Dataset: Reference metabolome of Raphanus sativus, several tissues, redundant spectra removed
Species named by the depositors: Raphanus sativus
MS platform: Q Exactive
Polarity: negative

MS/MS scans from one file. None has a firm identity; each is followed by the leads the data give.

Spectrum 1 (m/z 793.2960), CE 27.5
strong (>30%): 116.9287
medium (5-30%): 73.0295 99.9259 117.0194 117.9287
Fragments with one fitting formula: 117.0194 C4H5O4-, 73.0295 C3H5O2-.

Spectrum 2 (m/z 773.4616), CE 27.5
strong (>30%): 78.9591 [O3P-] 152.9960 [C3H6O5P-] 253.2176 [C16H29O2-] 537.2474 [C24H42O11P-] 773.4614 [C40H70O12P- precursor]
medium (5-30%): 171.0063 [C3H8O6P-] 171.1025 [C9H15O3-] 197.1190 [C11H17O3-] 211.1344 [C12H19O3-] 255.2331 [C16H31O2-] 291.1966 [C18H27O3-] 309.2068 445.1995 [C21H34O8P-] 519.2335 538.2490
weak (<5%): 227.0333 [C6H12O7P-]
Tentative composition C40H70O12P-.

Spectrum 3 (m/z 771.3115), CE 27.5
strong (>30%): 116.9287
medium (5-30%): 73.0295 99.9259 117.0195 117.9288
Fragments with one fitting formula: 117.0195 C4H5O4-, 73.0295 C3H5O2-.

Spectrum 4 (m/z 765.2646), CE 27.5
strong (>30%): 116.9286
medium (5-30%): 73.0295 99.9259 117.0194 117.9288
Fragments with one fitting formula: 117.0194 C4H5O4-, 73.0295 C3H5O2-.

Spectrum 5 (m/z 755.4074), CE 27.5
strong (>30%): 59.0138 [C2H3O2-] 71.0138 [C3H3O2-] 651.3958 669.4066 [C32H61O14- (C3H2O3 lost)]
medium (5-30%): 61.9883 73.0296 [C3H5O2-] 83.0138 [C4H3O2-] 85.0296 [C4H5O2-] 89.0245 [C3H5O3-] 95.0139 [C5H3O2-] 101.0245 [C4H5O3-] 113.0246 [C5H5O3-] 125.0248 [C6H5O3-] 507.3530 652.3989 670.4101 711.4173 [C34H63O15- (CO2 lost)] 712.4227
weak (<5%): 57.0345 [C3H5O-] 99.0091 [C4H3O3-] 111.0089 [C5H3O3-] 489.3440 [C26H49O8-]
C35H63O17-; most likely C35H64O17 as [M-H]-. No structure assigned. (p = 0.93)

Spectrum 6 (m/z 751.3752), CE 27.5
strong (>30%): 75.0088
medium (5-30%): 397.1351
Tentative formulas, best first: C35H59O17-, score 0.83; C48H51N2O6-, score 0.14. Assuming C35H59O17-: peaks explained: 397.1351 C15H25O12-, 75.0088 C2H3O3-.

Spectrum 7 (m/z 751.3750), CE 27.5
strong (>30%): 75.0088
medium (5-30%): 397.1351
Tentative formulas, best first: C35H59O17-, score 0.82; C48H51N2O6-, score 0.13. Assuming C35H59O17-: fragment formulas: 397.1351 C15H25O12-, 75.0088 C2H3O3-.

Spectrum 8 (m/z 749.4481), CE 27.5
strong (>30%): 263.1654 [C16H23O3-]
medium (5-30%): 71.0140 [C3H3O2-] 97.0661 [C6H9O-] 121.1027 [C9H13-] 157.0869 [C8H13O3-] 249.1862 [C16H25O2-] 264.1689
weak (<5%): 95.0502 [C6H7O-] 219.1758 [C15H23O-]
Tentative composition C41H65O12-. (p = 0.51)

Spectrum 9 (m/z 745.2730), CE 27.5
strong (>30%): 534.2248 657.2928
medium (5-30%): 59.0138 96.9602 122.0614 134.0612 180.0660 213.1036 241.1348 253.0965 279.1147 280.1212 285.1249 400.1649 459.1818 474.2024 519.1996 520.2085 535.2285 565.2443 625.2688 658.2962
Fragments with one fitting formula: 122.0614 C7H8NO-, 59.0138 C2H3O2-.

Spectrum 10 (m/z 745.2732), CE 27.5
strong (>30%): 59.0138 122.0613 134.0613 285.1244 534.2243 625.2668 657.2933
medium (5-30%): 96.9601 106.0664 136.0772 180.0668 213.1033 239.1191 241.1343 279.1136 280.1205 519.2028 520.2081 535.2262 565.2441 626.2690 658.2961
Fragments with one fitting formula: 136.0772 C8H10NO-, 122.0613 C7H8NO-, 106.0664 C7H8N-, 59.0138 C2H3O2-.

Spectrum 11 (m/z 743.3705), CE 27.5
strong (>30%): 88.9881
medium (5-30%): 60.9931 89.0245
Fragments with one fitting formula: 89.0245 C3H5O3-. Tentative formulas, best first: C46H51N2O7-, score 0.39.

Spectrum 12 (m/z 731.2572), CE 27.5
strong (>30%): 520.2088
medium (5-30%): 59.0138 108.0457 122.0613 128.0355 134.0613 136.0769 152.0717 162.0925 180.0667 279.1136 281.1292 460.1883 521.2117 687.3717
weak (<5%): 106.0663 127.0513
Fragments with one fitting formula: 162.0925 C10H12NO-, 152.0717 C8H10NO2-, 136.0769 C8H10NO-, 128.0355 C5H6NO3-, 122.0613 C7H8NO-, 108.0457 C6H6NO-, 59.0138 C2H3O2-.

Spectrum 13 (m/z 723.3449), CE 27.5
strong (>30%): 209.1184 [C12H17O3-] 307.1913 [C18H27O4-] 325.2020 [C18H29O5-] 397.1352 [C15H25O12-] 415.1455 [C15H27O13-]
medium (5-30%): 59.0138 [C2H3O2-] 71.0139 [C3H3O2-] 83.0503 [C5H7O-] 85.0297 [C4H5O2-] 89.0245 [C3H5O3-] 101.0245 [C4H5O3-] 113.0246 [C5H5O3-] 125.0244 [C6H5O3-] 161.0454 [C6H9O5-] 163.1129 [C11H15O-] 197.1182 [C11H17O3-] 210.1218 227.1291 [C12H19O4-] 235.0815 705.3358 [C33H53O16- (H2O lost)]
weak (<5%): 73.0295 [C3H5O2-] 119.0349 [C4H7O4-]
Tentative composition C33H55O17-. (p = 0.81)

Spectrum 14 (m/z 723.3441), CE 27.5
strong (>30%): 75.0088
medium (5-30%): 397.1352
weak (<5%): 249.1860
Tentative formulas, best first: C33H55O17-, score 0.89; C46H47N2O6-, score 0.09. Assuming C33H55O17-: assigned ions: 397.1352 C15H25O12-, 249.1860 C16H25O2-, 75.0088 C2H3O3-.

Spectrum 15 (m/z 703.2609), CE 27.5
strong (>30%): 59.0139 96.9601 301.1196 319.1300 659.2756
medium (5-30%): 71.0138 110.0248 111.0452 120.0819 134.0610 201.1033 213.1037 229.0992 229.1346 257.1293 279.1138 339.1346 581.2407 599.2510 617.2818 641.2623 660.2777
Fragments with one fitting formula: 120.0819 C8H10N-, 111.0452 C6H7O2-, 110.0248 C5H4NO2-, 71.0138 C3H3O2-, 59.0139 C2H3O2-.

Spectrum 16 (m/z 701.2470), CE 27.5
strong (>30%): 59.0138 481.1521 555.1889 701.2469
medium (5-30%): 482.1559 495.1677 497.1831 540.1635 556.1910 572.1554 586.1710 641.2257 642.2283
Losses from the precursor: C6H10O4 to 555.1889. Fragments with one fitting formula: 59.0138 C2H3O2-.

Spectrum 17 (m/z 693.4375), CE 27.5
strong (>30%): 59.0138 [C2H3O2-]
medium (5-30%): 365.2480 391.2650 [C27H35O2-]
weak (<5%): 383.2595 [C25H35O3-] 409.2750 [C27H37O3-]
Tentative composition C42H61O8-. (p = 0.67)

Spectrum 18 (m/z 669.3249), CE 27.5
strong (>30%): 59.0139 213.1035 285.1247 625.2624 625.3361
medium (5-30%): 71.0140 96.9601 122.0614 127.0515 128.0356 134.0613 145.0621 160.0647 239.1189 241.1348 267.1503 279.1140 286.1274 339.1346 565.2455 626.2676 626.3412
Losses from the precursor: CO2 to 625.3361. Fragments with one fitting formula: 145.0621 C5H9N2O3-, 128.0356 C5H6NO3-, 127.0515 C5H7N2O2-, 122.0614 C7H8NO-, 71.0140 C3H3O2-, 59.0139 C2H3O2-.

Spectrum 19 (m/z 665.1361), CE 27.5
strong (>30%): 85.0295 [C4H5O2-] 133.0145 [C4H5O5-] 191.0198 [C6H7O7-]
medium (5-30%): 57.0344 [C3H5O-] 59.0137 [C2H3O2-] 71.0137 [C3H3O2-] 115.0037 [C4H3O4-] 119.0499 [C8H7O-] 129.0191 [C5H5O4-] 134.0377 [C8H6O2-•] 135.0454 [C8H7O2-] 147.0297 [C5H7O5-] 163.0396 [C9H7O3-] 179.0344 193.0509 [C10H9O4-] 209.0303 [C6H9O8-] 385.0754 387.1081 456.5552 501.3503
weak (<5%): 111.0089 [C5H3O3-]
Tentative composition C29H29O18-. (p = 0.61)

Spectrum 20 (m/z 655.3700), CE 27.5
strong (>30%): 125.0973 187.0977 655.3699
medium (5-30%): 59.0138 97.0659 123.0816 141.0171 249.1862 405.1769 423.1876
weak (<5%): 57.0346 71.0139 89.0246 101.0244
Fragments with one fitting formula: 125.0973 C8H13O-, 123.0816 C8H11O-, 97.0659 C6H9O-, 59.0138 C2H3O2-.

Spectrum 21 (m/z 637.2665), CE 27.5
strong (>30%): 637.2666 [C36H37N4O7- precursor]
medium (5-30%): 80.9650 116.9285 433.1639 434.1731 [C24H24N3O5-] 447.1847 [C28H23N4O2-] 448.1903 462.2078 [C31H28NO3-] 507.2025 [C27H29N3O7-•] 521.2210 [C31H29N4O4-] 555.2829 608.2637 [C35H36N4O6-•] 609.2739 [C35H37N4O6- (CO lost)] 622.2449 [C35H34N4O7-•]
weak (<5%): 61.9883 74.0248 [C2H4NO2-] 463.2123 506.1963 [C30H26N4O4-•] 522.2223 535.1960 550.2238 577.2468 [C34H33N4O5- (C2H4O2 lost)]
Tentative composition C36H37N4O7-. (p = 0.63)

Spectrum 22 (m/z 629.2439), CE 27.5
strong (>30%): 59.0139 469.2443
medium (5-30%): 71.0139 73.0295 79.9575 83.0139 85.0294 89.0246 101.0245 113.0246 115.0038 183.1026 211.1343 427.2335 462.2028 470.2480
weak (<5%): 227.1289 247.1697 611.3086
Fragments with one fitting formula: 115.0038 C4H3O4-, 113.0246 C5H5O3-, 101.0245 C4H5O3-, 89.0246 C3H5O3-, 85.0294 C4H5O2-, 83.0139 C4H3O2-, 73.0295 C3H5O2-, 71.0139 C3H3O2-, 59.0139 C2H3O2-. Tentative formulas, best first: C34H37N4O6S-, score 0.14.
